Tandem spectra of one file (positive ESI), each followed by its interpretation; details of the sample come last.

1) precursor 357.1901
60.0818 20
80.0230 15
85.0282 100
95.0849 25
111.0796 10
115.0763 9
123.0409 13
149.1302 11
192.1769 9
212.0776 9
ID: Fragments with one fitting formula: 95.0849 C7H11+, 85.0282 C4H5O2+. Commonly read as 85.0282 (the acylcarnitine marker), though other structures fit. No confident formula. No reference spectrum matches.

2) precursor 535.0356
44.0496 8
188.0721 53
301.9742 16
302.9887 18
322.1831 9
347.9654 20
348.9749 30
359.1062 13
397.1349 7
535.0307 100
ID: Fragments with one fitting formula: 44.0496 C2H6N+. No confident formula. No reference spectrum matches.

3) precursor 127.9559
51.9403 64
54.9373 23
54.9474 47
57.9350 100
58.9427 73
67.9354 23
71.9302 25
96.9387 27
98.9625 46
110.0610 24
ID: Reads as inorganic or metal-containing ion.

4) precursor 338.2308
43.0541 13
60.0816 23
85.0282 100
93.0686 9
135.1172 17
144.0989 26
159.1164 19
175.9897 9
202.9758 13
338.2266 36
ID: Fragments with one fitting formula: 159.1164 C12H15+, 85.0282 C4H5O2+, 43.0541 C3H7+. Commonly read as 85.0282 (the acylcarnitine marker), though other structures fit. No confident formula. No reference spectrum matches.

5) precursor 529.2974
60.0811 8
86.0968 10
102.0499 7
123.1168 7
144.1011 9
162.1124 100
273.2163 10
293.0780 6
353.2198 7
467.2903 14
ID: Fragments with one fitting formula: 162.1124 C7H16NO3+, 123.1168 C9H15+, 60.0811 C3H10N+. No confident formula. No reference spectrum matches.

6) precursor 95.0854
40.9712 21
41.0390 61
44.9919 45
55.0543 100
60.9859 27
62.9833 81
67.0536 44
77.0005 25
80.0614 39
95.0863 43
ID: Ion formula probably C7H11+.
Peak formulas, by exact mass: m/z 95.0863 precursor; m/z 67.0536 C5H7+ (loss of C2H4); m/z 55.0543 C4H7+ (loss of C3H4); m/z 41.0390 C3H5+ (loss of C4H6)

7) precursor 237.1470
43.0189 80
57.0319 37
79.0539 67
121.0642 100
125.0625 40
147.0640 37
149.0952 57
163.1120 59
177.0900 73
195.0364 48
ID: Fragments with one fitting formula: 163.1120 C11H15O+, 121.0642 C8H9O+, 79.0539 C6H7+. No confident formula. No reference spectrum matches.

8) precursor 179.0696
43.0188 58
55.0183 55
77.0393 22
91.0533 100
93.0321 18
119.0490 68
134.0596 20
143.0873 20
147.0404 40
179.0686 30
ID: Ion formula probably C10H11O3+. May be an in-source fragment.
Peak formulas, by exact mass: m/z 179.0686 precursor; m/z 119.0490 C8H7O+ (loss of C2H4O2); m/z 91.0533 C7H7+ (loss of C3H4O3); m/z 77.0393 C6H5+; m/z 55.0183 C3H3O+; m/z 43.0188 C2H3O+

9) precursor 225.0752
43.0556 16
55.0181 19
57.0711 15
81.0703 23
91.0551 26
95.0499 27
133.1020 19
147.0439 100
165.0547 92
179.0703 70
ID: Ion formula probably C11H13O5+.
Peak formulas, by exact mass: m/z 179.0703 C10H11O3+ (loss of CH2O2); m/z 165.0547 C9H9O3+ (loss of C2H4O2); m/z 147.0439 C9H7O2+ (loss of C2H6O3); m/z 95.0499 C6H7O+; m/z 91.0551 C7H7+; m/z 81.0703 C6H9+; m/z 55.0181 C3H3O+

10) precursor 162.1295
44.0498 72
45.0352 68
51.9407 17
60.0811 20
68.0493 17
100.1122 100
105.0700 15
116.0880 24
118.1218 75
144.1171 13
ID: Neutral losses: C2H6O to 116.0880. Fragments with one fitting formula: 105.0700 C8H9+, 100.1122 C6H14N+, 68.0493 C4H6N+, 60.0811 C3H10N+, 44.0498 C2H6N+. No confident formula. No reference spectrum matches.

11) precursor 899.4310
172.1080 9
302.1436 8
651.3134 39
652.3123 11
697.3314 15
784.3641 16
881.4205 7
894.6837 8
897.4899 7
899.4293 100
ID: Neutral losses: H2O to 881.4205. Fragments with one fitting formula: 172.1080 C7H14N3O2+. No confident formula. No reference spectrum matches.

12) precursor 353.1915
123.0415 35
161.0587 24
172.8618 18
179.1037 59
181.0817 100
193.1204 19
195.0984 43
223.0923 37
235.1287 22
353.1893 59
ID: No confident formula. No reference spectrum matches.

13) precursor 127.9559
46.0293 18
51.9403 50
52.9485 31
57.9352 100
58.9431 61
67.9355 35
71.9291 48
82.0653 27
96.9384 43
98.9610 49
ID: Reads as inorganic or metal-containing ion.

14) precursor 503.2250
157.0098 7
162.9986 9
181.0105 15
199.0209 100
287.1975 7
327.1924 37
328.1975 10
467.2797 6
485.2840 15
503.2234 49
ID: C25H36NaO9+; most likely C25H36O9 as [M+Na]+. No structure assigned.
Peak formulas, by exact mass: m/z 503.2234 precursor; m/z 327.1924 C19H28NaO3+; m/z 287.1975 C17H28NaO2+; m/z 199.0209 C6H8NaO6+; m/z 181.0105 C6H6NaO5+; m/z 157.0098 C4H6NaO5+

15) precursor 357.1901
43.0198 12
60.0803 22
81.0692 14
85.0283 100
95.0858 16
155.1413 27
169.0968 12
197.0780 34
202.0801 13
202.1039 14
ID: Fragments with one fitting formula: 169.0968 C8H13N2O2+, 95.0858 C7H11+, 85.0283 C4H5O2+, 60.0803 C3H10N+. Commonly read as 85.0283 (the acylcarnitine marker), though other structures fit. No confident formula. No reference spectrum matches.

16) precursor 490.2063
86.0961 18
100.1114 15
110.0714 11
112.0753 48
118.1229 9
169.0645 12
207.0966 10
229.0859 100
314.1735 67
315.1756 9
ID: C25H32NO9+; most likely C25H31NO9 as [M+H]+. No structure assigned.
Peak formulas, by exact mass: m/z 229.0859 C14H13O3+; m/z 169.0645 C12H9O+; m/z 118.1229 C6H16NO+; m/z 112.0753 C6H10NO+; m/z 100.1114 C6H14N+; m/z 86.0961 C5H12N+
Candidates for C25H31NO9 [M+H]+, with the chance of each: COc1cc(C=CC=CC=CC(=O)N2CCCCC2)ccc1OC1OC(C(=O)O)C(O)C(O)C1O (in silico) 15%; something else 85%

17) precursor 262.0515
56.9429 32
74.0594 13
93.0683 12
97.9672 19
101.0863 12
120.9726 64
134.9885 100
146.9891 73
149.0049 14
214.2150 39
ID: Probably not a sample metabolite as such: iron adduct ion, FeC12H16NO2+.

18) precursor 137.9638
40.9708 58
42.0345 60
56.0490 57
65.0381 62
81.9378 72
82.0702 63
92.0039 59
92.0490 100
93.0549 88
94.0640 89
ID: No confident formula. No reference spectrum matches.

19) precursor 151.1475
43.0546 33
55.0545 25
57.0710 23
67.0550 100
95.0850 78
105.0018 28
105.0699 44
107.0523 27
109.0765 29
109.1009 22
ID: Ion formula probably C11H19+. This spectrum alone may not be enough to confirm it.
Peak formulas, by exact mass: m/z 109.1009 C8H13+ (loss of C3H6); m/z 95.0850 C7H11+ (loss of C4H8); m/z 67.0550 C5H7+ (loss of C6H12); m/z 55.0545 C4H7+ (loss of C7H12); m/z 43.0546 C3H7+

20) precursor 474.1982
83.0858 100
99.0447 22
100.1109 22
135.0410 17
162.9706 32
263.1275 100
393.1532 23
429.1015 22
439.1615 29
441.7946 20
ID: Neutral losses: H2O + NH3 to 439.1615. Fragments with one fitting formula: 83.0858 C6H11+. No confident formula. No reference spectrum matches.

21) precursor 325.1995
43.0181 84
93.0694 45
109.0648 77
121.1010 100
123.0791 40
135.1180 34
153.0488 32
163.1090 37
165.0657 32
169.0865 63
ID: Fragments with one fitting formula: 121.1010 C9H13+, 109.0648 C7H9O+, 93.0694 C7H9+, 43.0181 C2H3O+. No confident formula. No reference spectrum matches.

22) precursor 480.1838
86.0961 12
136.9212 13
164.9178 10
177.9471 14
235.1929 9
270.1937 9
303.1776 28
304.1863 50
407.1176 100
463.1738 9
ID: Fragments with one fitting formula: 86.0961 C5H12N+. No confident formula. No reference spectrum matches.

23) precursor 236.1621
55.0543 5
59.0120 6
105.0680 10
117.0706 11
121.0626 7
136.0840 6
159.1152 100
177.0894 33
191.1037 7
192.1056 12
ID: Neutral losses: C3H9N to 177.0894. Fragments with one fitting formula: 55.0543 C4H7+. No confident formula. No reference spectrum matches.

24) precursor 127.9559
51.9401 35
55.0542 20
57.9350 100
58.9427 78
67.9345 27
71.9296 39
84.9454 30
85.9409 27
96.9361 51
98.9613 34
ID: Reads as inorganic or metal-containing ion.

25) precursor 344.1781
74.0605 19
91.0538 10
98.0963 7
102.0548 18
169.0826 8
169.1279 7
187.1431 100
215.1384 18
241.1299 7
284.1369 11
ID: Fragments with one fitting formula: 102.0548 C4H8NO2+, 98.0963 C6H12N+, 91.0538 C7H7+. No confident formula. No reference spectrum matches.

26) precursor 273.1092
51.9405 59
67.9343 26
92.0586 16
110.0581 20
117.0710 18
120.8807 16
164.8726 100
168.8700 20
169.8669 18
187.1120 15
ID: No confident formula. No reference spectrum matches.

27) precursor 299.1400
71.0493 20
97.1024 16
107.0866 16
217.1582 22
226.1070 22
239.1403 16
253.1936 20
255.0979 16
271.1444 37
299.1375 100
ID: Neutral losses: CO to 271.1444. Fragments with one fitting formula: 71.0493 C4H7O+. No confident formula. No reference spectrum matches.

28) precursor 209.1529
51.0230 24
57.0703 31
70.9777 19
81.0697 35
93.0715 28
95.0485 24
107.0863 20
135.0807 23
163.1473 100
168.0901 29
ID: Neutral losses: CH2O2 to 163.1473. Fragments with one fitting formula: 81.0697 C6H9+, 51.0230 C4H3+. No confident formula. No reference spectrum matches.

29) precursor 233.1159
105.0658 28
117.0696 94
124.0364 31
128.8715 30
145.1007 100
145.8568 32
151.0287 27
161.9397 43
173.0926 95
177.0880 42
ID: Fragments with one fitting formula: 145.1007 C11H13+, 117.0696 C9H9+. No confident formula. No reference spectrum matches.

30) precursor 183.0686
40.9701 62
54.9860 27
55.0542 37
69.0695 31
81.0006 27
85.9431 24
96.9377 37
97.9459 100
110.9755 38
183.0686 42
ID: Fragments with one fitting formula: 69.0695 C5H9+, 55.0542 C4H7+. No confident formula. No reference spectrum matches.

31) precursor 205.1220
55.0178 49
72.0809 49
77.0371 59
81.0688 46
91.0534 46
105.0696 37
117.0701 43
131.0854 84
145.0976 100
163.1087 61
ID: Ion formula C13H17O2+; adduct and structure open.

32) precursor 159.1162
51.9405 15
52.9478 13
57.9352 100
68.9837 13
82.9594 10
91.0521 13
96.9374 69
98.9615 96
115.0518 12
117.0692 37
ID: Ion formula probably C12H15+. This spectrum alone may not be enough to confirm it. Some main peaks are unassigned, so the spectrum may be mixed.

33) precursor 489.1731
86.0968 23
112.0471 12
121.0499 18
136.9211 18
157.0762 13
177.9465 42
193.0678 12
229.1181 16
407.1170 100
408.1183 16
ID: Fragments with one fitting formula: 157.0762 C10H9N2+. No confident formula. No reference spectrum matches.

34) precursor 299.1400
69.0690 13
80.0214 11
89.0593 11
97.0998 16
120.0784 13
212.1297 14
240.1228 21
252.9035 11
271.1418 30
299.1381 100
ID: Fragments with one fitting formula: 89.0593 C4H9O2+. Commonly read as 89.0593 (polyethylene glycol unit), though other structures fit. No confident formula. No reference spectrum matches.

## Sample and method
Species: Homo sapiens
Mass spectrometer: 6545 Q-TOF LC/MS
Project: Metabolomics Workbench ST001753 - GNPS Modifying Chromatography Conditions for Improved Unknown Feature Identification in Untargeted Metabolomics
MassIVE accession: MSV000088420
